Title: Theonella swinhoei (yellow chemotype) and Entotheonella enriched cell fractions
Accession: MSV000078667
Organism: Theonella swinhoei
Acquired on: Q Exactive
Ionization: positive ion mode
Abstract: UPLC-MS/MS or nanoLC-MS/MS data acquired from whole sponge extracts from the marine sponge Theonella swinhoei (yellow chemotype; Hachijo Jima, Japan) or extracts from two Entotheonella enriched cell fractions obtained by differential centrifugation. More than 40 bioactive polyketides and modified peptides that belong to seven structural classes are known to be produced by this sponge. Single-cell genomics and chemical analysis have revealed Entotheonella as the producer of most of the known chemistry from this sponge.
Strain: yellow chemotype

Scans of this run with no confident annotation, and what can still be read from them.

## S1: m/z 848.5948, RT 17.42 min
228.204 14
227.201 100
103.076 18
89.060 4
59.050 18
[M+NH4]+ of C41H82O16; probably CCCCCCCCCCCC(=O)OCCOCCOCCOCCOCCOCCOCCOCCOCCOCCOCCOCCOCCOCCOC or a near isomer. (p = 0.73).
Possible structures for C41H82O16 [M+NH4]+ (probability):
- CCCCCCCCCCCC(=O)OCCOCCOCCOCCOCCOCCOCCOCCOCCOCCOCCOCCOCCOCCOC 0.73
- not listed 0.27
Assigned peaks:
- 59.050: C3H7O+
- 89.060: C4H9O2+
- 103.076: C5H11O2+
- 227.201: C14H27O2+

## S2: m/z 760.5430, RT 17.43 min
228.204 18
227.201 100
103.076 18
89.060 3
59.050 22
[M+NH4]+ of C37H74O14; a weak lead is CCCCCCCCCCCC(=O)OCCOCCOCCOCCOCCOCCOCCOCCOCCOCCOCCOCCOC or something close to it. Class: Fatty Acyls. (p = 0.59).
Possible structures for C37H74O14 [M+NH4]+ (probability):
- CCCCCCCCCCCC(=O)OCCOCCOCCOCCOCCOCCOCCOCCOCCOCCOCCOCCOC 0.59
- not listed 0.41
Assigned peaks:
- 59.050: C3H7O+
- 103.076: C5H11O2+
- 227.201: C14H27O2+

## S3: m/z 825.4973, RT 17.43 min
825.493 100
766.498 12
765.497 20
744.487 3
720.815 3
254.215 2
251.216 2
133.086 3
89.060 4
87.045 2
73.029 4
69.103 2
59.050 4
Small ions: 89.060 C4H9O2+, 87.045 C4H7O2+, 73.029 C3H5O2+, 59.050 C3H7O+. Often a marker: 89.060 (polyethylene glycol unit); isomers are possible.

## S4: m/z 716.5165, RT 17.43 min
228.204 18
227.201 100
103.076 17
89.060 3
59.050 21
[M+NH4]+ of C35H70O13; a weak lead is CCCCCCCCCCCC(=O)OCCOCCOCCOCCOCCOCCOCCOCCOCCOCCOCCOC or something close to it. (p = 0.51).
Possible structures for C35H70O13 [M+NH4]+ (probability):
- CCCCCCCCCCCC(=O)OCCOCCOCCOCCOCCOCCOCCOCCOCCOCCOCCOC 0.51
- not listed 0.49
Assigned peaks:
- 59.050: C3H7O+
- 103.076: C5H11O2+
- 227.201: C14H27O2+

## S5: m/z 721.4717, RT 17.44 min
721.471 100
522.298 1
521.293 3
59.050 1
[M+Na]+ of C35H70O13; a weak lead is CCCCCCCCCCCC(=O)OCCOCCOCCOCCOCCOCCOCCOCCOCCOCCOCCOC or something close to it. Another ion of the same compound would help confirm this. (p = 0.58).
Assigned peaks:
- 59.050: C3H7O+
- 521.293: C23H46NaO11+
- 721.471: precursor

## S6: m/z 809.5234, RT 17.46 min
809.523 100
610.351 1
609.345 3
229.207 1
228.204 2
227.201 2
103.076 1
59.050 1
[M+Na]+ of C39H78O15; a weak lead is CCCCCCCCCCCC(=O)OCCOCCOCCOCCOCCOCCOCCOCCOCCOCCOCCOCCOCCOC or something close to it. Another ion of the same compound would help confirm this. (p = 0.65).
Assigned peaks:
- 59.050: C3H7O+
- 103.076: C5H11O2+
- 227.201: C14H27O2+
- 609.345: C27H54NaO13+
- 809.523: precursor

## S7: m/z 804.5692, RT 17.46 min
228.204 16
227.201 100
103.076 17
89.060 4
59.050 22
[M+NH4]+ of C39H78O15; a weak lead is CCCCCCCCCCCC(=O)OCCOCCOCCOCCOCCOCCOCCOCCOCCOCCOCCOCCOCCOC or something close to it. (p = 0.70).
Possible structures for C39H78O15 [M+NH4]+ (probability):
- CCCCCCCCCCCC(=O)OCCOCCOCCOCCOCCOCCOCCOCCOCCOCCOCCOCCOCCOC 0.70
- not listed 0.30
Assigned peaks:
- 59.050: C3H7O+
- 103.076: C5H11O2+
- 227.201: C14H27O2+

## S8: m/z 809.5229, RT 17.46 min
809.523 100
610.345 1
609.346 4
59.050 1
[M+Na]+ of C39H78O15; a weak lead is CCCCCCCCCCCC(=O)OCCOCCOCCOCCOCCOCCOCCOCCOCCOCCOCCOCCOCCOC or something close to it. Another ion of the same compound would help confirm this. (p = 0.65).
Assigned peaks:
- 59.050: C3H7O+
- 609.346: C27H54NaO13+
- 809.523: precursor
